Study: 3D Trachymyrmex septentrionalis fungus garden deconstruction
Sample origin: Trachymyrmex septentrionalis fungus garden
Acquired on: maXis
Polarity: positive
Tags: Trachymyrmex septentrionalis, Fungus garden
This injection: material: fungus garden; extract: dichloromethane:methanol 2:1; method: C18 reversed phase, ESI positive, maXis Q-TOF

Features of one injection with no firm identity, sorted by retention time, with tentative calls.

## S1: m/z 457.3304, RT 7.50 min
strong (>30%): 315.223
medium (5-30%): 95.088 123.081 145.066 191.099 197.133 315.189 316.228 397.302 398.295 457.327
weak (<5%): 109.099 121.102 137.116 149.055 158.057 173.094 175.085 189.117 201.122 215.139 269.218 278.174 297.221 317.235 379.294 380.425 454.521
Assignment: Tentative composition C29H45O4+. A better scan would help confirm this. Some main peaks are unassigned, so the spectrum may be mixed.

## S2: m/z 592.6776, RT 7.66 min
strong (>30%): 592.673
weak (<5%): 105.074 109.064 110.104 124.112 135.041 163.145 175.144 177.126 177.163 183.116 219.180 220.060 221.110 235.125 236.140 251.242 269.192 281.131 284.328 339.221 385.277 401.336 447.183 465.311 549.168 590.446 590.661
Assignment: Tentative composition C41H86N+. A better scan would help confirm this.

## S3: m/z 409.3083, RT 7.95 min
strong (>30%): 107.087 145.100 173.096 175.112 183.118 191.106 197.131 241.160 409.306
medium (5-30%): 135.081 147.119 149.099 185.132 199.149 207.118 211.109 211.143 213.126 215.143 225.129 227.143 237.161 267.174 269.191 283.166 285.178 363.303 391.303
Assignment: Precursor loses CH2O2 to 363.303.
